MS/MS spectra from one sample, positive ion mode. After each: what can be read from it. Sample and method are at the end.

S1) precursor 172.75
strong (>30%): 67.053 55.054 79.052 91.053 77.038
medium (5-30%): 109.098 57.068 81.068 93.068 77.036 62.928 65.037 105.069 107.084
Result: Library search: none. Formula: undetermined. It comes off at 1409 s.

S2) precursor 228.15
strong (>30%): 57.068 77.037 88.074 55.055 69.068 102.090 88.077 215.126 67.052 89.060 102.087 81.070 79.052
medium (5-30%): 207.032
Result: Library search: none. Formula: undetermined. Fragments with one fitting formula: 81.070 C6H9+, 55.055 C4H7+. It comes off at 1409 s.

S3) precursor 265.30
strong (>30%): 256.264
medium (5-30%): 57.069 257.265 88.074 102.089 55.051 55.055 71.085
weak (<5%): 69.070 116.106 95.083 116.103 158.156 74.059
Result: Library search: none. Formula: undetermined. Fragments with one fitting formula: 57.069 C4H9+, 55.055 C4H7+. It comes off at 1409 s.

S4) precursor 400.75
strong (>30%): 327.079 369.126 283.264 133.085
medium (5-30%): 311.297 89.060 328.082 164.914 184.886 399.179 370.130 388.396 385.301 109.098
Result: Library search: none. Formula: undetermined. Fragments with one fitting formula: 89.060 C4H9O2+. It comes off at 1409 s.

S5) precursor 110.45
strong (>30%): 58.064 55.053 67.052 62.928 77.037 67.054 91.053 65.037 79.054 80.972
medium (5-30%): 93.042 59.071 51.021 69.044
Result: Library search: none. Formula: undetermined. It comes off at 1410 s.

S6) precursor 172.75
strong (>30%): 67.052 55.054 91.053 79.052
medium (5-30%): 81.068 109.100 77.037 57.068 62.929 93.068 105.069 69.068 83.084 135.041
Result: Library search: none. Formula: undetermined. It comes off at 1410 s.

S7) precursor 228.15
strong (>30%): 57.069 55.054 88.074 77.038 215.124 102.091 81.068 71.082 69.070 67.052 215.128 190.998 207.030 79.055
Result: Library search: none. Formula: undetermined. Fragments with one fitting formula: 77.038 C6H5+, 69.070 C5H9+, 57.069 C4H9+. It comes off at 1410 s.

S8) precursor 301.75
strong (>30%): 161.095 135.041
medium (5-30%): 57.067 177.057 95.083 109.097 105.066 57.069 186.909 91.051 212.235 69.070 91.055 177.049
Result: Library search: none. Formula: undetermined. Fragments with one fitting formula: 69.070 C5H9+, 57.069 C4H9+. It comes off at 1410 s.

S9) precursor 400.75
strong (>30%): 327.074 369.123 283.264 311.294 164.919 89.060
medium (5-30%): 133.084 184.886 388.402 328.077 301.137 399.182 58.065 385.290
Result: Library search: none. Formula: undetermined. Fragments with one fitting formula: 89.060 C4H9O2+, 58.065 C3H8N+. It comes off at 1410 s.

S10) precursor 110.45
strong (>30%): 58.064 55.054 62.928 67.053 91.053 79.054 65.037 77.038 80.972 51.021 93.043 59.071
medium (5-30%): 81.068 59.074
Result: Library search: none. Formula: undetermined. It comes off at 1410 s.

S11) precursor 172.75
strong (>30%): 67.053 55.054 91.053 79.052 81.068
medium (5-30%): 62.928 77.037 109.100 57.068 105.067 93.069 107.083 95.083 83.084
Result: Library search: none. Formula: undetermined. It comes off at 1410 s.

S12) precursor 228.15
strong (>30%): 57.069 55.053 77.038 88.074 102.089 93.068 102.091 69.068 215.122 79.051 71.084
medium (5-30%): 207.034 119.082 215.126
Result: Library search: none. Formula: undetermined. Fragments with one fitting formula: 77.038 C6H5+, 57.069 C4H9+. It comes off at 1410 s.

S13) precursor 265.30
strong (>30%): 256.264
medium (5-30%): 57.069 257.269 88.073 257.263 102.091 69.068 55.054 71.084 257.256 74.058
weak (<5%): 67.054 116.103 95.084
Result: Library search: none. Formula: undetermined. Fragments with one fitting formula: 57.069 C4H9+. It comes off at 1410 s.

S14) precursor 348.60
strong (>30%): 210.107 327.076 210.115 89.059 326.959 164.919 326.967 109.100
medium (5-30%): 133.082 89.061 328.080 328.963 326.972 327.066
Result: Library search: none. Formula: undetermined. It comes off at 1411 s.

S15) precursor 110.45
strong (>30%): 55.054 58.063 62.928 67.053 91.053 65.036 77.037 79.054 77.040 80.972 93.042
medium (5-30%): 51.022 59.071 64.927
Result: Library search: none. Formula: undetermined. It comes off at 1411 s.

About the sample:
Species named by the depositors: Water
Sample: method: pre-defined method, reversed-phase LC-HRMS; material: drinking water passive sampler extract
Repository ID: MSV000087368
